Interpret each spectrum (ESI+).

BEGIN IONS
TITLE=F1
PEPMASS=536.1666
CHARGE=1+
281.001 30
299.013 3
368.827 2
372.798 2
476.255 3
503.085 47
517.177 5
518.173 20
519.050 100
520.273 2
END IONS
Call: Likely siloxane background ion. A better scan would help confirm this. Estimated probability 0.93. Retention 1.6 min.

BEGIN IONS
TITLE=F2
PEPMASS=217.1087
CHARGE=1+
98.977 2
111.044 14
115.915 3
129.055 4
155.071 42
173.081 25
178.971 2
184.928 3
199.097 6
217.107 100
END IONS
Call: Losses from the precursor: H2O to 199.097. Fragments with one fitting formula: 173.081 C8H13O4+, 155.071 C8H11O3+, 129.055 C6H9O3+, 111.044 C6H7O2+. Retention 1.5 min.

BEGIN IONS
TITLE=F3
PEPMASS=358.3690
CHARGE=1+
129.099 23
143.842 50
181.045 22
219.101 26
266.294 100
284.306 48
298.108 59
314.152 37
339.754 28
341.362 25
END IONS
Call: Best ion formula, uncertain: C22H48NO2+. A better scan would help confirm this. Some main peaks are unassigned, so the spectrum may be mixed. Retention 1.6 min.

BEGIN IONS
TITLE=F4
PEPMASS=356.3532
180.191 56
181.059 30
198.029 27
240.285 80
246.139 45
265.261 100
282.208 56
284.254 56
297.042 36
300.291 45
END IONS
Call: Best ion formula, uncertain: C22H46NO2+. Some main peaks are unassigned, so the spectrum may be mixed. Retention 1.8 min.

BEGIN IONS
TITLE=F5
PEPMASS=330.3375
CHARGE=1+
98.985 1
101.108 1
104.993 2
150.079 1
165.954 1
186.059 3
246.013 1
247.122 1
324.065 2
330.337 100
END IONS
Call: The ion is C20H44NO2+. A better scan would help confirm this. Retention 1.9 min.

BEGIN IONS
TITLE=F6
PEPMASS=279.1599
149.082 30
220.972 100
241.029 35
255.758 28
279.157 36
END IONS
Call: Best ion formula, uncertain: C16H23O4+. A better scan would help confirm this. Retention 1.2 min.

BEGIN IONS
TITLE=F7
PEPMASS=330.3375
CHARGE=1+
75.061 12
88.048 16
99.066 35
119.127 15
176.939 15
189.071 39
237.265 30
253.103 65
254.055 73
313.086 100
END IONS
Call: Best ion formula, uncertain: C20H44NO2+. A better scan would help confirm this. Some main peaks are unassigned, so the spectrum may be mixed. Retention 1.9 min.

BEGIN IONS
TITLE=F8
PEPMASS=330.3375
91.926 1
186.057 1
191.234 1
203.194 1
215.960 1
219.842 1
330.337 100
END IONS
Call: Best ion formula, uncertain: C20H44NO2+. A better scan would help confirm this. Retention 1.1 min.

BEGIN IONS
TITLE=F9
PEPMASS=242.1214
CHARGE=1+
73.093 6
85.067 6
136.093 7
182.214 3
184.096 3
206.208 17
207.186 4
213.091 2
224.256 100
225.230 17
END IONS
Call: Best ion formula, uncertain: C12H20NO2S+. A better scan would help confirm this. Some main peaks are unassigned, so the spectrum may be mixed. Retention 1.6 min.

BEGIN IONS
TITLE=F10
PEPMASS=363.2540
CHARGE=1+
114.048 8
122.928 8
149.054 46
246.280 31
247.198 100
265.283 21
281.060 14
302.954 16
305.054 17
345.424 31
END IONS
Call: Best ion formula, uncertain: C22H35O4+. A better scan would help confirm this. Some main peaks are unassigned, so the spectrum may be mixed. Retention 1.9 min.

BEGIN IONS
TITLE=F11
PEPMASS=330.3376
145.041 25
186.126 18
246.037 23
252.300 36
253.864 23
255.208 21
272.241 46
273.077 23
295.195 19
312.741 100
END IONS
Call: The ion is C20H44NO2+. A better scan would help confirm this. Some main peaks are unassigned, so the spectrum may be mixed. Retention 1.3 min.

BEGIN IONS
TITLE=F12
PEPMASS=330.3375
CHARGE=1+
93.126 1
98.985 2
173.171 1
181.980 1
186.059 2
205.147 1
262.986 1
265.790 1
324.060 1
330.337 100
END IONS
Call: Best ion formula, uncertain: C20H44NO2+. A better scan would help confirm this. Retention 1.7 min.

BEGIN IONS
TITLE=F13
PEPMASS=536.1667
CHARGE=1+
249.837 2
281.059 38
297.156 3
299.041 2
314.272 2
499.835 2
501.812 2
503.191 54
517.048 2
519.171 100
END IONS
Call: Likely siloxane background ion. A better scan would help confirm this. Estimated probability 0.93. Retention 2.0 min.

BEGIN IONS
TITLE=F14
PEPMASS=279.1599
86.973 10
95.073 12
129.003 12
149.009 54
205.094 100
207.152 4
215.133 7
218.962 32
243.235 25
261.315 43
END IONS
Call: Best ion formula, uncertain: C16H23O4+. A better scan would help confirm this. Some main peaks are unassigned, so the spectrum may be mixed. Retention 1.9 min.

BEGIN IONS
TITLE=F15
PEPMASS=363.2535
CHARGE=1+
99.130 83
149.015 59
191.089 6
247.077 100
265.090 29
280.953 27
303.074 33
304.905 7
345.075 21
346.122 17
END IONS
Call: The ion is C22H35O4+. A better scan would help confirm this. Some main peaks are unassigned, so the spectrum may be mixed. Retention 1.8 min.

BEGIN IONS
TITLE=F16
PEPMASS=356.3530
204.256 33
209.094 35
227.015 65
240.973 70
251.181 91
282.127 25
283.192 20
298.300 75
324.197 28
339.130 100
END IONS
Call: Best ion formula, uncertain: C22H46NO2+. Some main peaks are unassigned, so the spectrum may be mixed. Retention 1.6 min.

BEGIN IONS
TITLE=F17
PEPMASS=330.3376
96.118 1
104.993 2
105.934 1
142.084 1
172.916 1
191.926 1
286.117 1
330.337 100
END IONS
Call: Best ion formula, uncertain: C20H44NO2+. A better scan would help confirm this. Retention 1.3 min.

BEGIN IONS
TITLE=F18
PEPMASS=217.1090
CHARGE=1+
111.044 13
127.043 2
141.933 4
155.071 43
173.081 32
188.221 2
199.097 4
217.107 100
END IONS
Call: Fragments with one fitting formula: 155.071 C8H11O3+, 111.044 C6H7O2+. Retention 2.0 min.

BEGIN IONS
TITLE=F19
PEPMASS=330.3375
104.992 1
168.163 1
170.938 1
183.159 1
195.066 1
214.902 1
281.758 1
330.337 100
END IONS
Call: Best ion formula, uncertain: C20H44NO2+. A better scan would help confirm this. Retention 1.5 min.

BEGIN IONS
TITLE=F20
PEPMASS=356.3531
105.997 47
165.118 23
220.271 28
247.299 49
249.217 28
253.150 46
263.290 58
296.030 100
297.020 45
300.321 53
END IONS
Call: Best ion formula, uncertain: C22H46NO2+. Some main peaks are unassigned, so the spectrum may be mixed. Retention 1.3 min.

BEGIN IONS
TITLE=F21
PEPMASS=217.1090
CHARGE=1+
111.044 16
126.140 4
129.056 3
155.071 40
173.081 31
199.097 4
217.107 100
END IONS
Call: Fragments with one fitting formula: 173.081 C8H13O4+, 155.071 C8H11O3+, 111.044 C6H7O2+. Retention 1.7 min.

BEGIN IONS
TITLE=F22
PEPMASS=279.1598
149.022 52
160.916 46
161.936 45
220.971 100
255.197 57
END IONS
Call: Best ion formula, uncertain: C16H23O4+. A better scan would help confirm this. Retention 1.1 min.

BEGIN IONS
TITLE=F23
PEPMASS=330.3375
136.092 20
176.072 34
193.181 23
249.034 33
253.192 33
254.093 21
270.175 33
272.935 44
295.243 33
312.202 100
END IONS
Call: Best ion formula, uncertain: C20H44NO2+. A better scan would help confirm this. Some main peaks are unassigned, so the spectrum may be mixed. Retention 1.5 min.

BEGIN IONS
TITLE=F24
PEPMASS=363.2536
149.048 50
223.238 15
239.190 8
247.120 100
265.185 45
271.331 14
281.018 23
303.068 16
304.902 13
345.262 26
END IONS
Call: The ion is C22H35O4+. A better scan would help confirm this. Some main peaks are unassigned, so the spectrum may be mixed. Retention 1.4 min.

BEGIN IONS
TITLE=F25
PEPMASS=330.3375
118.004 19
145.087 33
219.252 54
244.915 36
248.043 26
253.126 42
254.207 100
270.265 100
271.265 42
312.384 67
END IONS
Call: Best ion formula, uncertain: C20H44NO2+. A better scan would help confirm this. Some main peaks are unassigned, so the spectrum may be mixed. Retention 1.2 min.

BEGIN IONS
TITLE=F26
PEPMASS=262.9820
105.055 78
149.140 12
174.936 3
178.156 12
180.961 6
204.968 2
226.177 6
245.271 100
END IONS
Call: Unassigned. Retention 1.1 min.

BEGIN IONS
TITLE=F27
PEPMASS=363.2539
149.079 46
161.210 6
186.843 13
205.121 4
247.134 100 C15H19O3+ loss of C7H16O
265.195 28 C20H25+ loss of C2H10O4
271.796 4
281.044 26
327.234 5
345.260 15
END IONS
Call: Best ion formula, uncertain: C22H35O4+. Estimated probability 0.83. Retention 1.2 min.
Chance of each structure for C22H36O5 [M+H-H2O]+: 16,16-dimethyl Prostaglandin E2, CCCCC(C)(C)C(O)C=CC1C(O)CC(=O)C1CC=CCCCC(=O)O, p=13% | none of these, p=87%

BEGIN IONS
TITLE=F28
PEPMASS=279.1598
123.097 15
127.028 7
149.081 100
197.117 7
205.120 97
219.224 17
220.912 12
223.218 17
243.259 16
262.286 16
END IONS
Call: Best ion formula, uncertain: C16H23O4+. A better scan would help confirm this. Retention 1.5 min.

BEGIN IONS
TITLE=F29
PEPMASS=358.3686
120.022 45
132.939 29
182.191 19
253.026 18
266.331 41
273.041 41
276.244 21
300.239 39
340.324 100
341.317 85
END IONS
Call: Best ion formula, uncertain: C22H48NO2+. Some main peaks are unassigned, so the spectrum may be mixed. Retention 1.0 min.

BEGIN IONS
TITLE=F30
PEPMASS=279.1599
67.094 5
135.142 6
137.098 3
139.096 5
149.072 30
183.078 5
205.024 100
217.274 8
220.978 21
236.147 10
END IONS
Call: Best ion formula, uncertain: C16H23O4+. A better scan would help confirm this. Some main peaks are unassigned, so the spectrum may be mixed. Retention 1.3 min.

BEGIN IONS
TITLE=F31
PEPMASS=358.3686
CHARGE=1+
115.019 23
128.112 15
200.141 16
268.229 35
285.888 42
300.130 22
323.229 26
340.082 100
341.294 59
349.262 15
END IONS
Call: Best ion formula, uncertain: C22H48NO2+. A better scan would help confirm this. Some main peaks are unassigned, so the spectrum may be mixed. Retention 1.4 min.

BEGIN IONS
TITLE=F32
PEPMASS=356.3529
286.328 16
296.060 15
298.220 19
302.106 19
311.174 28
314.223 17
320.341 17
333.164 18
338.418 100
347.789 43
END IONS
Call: Best ion formula, uncertain: C22H46NO2+. Some main peaks are unassigned, so the spectrum may be mixed. Retention 1.1 min.

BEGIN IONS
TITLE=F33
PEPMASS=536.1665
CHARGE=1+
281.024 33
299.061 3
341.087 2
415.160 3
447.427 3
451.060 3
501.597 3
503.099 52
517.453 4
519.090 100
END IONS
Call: Likely siloxane background ion. A better scan would help confirm this. Estimated probability 0.93. Retention 1.1 min.

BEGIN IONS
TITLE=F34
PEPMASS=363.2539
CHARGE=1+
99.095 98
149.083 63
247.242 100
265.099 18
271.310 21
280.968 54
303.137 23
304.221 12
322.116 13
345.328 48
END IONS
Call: Best ion formula, uncertain: C22H35O4+. A better scan would help confirm this. Some main peaks are unassigned, so the spectrum may be mixed. Retention 1.0 min.

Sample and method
Sample origin: Homo sapiens
MS platform: LTQ Orbitrap Velos
Time: 48 h
Strain: HEK293T
Material: cells
Study: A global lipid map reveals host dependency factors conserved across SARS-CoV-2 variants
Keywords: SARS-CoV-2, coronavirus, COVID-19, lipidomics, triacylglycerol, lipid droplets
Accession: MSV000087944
